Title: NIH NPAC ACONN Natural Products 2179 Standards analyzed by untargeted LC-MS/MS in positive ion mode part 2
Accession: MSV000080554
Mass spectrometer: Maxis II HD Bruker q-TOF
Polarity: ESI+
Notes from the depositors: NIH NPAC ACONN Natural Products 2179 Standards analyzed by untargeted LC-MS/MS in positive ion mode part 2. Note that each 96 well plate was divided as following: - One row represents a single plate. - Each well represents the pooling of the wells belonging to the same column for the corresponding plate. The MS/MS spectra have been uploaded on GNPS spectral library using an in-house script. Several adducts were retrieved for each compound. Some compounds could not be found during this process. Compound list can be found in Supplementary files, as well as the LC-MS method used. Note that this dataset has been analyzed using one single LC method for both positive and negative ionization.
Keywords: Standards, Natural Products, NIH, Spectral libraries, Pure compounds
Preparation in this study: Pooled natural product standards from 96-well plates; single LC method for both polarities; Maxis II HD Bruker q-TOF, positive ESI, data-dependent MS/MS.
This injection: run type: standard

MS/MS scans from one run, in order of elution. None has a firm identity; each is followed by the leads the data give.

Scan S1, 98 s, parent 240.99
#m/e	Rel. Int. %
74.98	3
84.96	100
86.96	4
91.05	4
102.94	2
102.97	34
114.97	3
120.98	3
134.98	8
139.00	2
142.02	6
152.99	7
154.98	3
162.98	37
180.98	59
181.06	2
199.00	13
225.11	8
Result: Likely inorganic or metal-containing ion.

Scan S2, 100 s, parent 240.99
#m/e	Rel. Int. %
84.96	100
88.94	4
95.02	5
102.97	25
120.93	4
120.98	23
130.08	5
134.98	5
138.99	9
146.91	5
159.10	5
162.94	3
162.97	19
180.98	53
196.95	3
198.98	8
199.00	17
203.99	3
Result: Likely inorganic or metal-containing ion.

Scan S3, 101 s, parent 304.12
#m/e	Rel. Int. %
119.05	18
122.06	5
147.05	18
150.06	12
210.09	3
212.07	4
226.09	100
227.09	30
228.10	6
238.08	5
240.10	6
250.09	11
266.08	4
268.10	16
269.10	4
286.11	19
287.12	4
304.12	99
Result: Ion formula probably C16H18NO5+.
Chance of each structure for C16H17NO5 [M+H]+: 0.19 OC1C2=CCN3Cc4cc5c(cc4C(C(O)C1O)C23)OCO5; 0.07 OC1C=CC2(O)N3CCC2(c2cc4c(cc2C3)OCO4)C1O; 0.74 not listed

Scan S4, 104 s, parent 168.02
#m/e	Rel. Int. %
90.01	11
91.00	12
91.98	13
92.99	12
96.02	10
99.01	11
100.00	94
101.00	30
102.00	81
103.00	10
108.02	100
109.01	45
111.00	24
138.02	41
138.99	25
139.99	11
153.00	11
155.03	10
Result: Probably not a sample metabolite as such: magnesium adduct ion, MgC5H8N2OS+.

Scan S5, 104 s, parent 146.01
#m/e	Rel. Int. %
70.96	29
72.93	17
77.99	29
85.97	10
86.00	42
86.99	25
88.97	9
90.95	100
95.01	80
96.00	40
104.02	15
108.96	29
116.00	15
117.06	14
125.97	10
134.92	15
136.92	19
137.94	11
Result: Likely inorganic or metal-containing ion. A better scan would help confirm this.

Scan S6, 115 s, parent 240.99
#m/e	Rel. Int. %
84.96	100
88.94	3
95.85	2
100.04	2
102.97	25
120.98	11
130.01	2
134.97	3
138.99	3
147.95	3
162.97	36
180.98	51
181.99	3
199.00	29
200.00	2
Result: Likely inorganic or metal-containing ion.

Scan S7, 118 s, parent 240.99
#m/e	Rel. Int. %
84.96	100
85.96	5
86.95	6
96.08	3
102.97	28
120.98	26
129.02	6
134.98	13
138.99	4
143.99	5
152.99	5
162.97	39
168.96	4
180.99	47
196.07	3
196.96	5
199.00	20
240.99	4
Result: Likely inorganic or metal-containing ion.

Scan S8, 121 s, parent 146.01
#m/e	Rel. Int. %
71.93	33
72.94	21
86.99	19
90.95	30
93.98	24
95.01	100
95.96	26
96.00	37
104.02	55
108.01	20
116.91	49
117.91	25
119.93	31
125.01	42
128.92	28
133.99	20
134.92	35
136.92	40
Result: Likely inorganic or metal-containing ion. A better scan would help confirm this.

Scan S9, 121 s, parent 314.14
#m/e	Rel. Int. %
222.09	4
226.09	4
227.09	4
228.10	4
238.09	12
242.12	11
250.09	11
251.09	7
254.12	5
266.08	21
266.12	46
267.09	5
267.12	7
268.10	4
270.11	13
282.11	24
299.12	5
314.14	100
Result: C18H20NO4+; most likely C18H19NO4 as [M+H]+. No structure assigned.

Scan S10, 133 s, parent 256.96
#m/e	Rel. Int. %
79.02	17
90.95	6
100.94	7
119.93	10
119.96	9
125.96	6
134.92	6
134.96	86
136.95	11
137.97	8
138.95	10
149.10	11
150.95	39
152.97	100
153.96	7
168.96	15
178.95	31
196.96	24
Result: Likely inorganic or metal-containing ion.

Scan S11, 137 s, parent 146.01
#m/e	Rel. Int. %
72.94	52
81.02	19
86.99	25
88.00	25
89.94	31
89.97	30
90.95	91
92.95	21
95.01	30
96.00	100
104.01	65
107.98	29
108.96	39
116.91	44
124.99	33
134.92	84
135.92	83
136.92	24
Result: Likely inorganic or metal-containing ion. A better scan would help confirm this.

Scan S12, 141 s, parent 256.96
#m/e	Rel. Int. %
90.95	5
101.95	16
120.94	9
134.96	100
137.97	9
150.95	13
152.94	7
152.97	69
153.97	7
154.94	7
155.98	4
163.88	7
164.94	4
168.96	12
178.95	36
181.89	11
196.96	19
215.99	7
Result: Likely inorganic or metal-containing ion.

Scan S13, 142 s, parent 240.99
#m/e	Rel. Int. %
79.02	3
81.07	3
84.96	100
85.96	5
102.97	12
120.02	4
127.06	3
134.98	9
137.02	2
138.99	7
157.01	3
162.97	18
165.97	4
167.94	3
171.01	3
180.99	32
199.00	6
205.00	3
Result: Likely inorganic or metal-containing ion.

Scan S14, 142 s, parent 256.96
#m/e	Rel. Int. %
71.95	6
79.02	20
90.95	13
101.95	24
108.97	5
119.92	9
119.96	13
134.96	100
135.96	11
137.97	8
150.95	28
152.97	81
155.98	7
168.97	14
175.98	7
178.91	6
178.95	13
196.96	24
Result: Likely inorganic or metal-containing ion.

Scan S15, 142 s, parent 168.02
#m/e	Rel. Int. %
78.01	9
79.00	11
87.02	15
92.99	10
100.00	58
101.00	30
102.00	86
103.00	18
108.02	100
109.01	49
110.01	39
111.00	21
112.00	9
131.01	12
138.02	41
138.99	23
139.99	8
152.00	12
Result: Probably not a sample metabolite as such: magnesium adduct ion, MgC5H8N2OS+.

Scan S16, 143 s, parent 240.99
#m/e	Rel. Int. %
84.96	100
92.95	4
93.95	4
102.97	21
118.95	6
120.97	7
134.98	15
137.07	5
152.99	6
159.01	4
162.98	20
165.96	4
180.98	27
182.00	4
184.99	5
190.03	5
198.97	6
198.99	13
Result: Likely inorganic or metal-containing ion.

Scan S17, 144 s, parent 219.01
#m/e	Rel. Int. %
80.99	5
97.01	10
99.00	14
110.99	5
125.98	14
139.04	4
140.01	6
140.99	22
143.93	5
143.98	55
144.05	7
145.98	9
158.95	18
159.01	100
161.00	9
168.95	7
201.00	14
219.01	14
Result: Likely inorganic or metal-containing ion. A better scan would help confirm this.

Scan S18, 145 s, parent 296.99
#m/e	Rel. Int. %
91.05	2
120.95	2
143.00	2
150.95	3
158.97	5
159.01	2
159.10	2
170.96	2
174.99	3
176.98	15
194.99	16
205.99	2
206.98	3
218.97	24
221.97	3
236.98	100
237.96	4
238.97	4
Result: Likely inorganic or metal-containing ion.

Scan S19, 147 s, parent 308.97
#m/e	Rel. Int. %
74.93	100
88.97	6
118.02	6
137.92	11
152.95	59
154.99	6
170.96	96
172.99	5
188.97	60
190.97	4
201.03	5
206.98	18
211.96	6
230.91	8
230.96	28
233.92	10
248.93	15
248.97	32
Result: Likely inorganic or metal-containing ion.

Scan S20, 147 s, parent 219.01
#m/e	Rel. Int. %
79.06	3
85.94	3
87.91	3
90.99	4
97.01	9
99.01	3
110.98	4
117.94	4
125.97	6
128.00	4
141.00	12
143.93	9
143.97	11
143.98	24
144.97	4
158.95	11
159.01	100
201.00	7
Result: Likely inorganic or metal-containing ion. A better scan would help confirm this.

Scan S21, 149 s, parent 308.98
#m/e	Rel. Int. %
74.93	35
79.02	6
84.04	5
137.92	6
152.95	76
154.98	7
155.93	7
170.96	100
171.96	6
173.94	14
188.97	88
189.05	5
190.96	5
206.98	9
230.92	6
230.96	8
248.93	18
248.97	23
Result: Likely inorganic or metal-containing ion.

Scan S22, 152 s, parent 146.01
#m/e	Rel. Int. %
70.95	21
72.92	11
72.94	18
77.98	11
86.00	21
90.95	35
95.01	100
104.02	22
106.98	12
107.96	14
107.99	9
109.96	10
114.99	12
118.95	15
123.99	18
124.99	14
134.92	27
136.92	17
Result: Likely inorganic or metal-containing ion. A better scan would help confirm this.

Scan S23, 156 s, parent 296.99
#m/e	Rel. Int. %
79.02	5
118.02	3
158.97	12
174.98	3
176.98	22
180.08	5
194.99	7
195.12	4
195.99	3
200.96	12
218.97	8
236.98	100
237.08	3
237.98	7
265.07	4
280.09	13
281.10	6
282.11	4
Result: Likely inorganic or metal-containing ion.

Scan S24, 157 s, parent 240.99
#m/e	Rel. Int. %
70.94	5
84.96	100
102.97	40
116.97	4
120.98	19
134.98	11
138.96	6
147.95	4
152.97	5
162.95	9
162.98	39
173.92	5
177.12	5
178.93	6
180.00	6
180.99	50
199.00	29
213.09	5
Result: Likely inorganic or metal-containing ion.

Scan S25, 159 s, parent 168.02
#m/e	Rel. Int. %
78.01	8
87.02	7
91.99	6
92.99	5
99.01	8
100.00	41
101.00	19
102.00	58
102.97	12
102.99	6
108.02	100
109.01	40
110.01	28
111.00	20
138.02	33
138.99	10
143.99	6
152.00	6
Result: Probably not a sample metabolite as such: magnesium adduct ion, MgC5H8N2OS+.
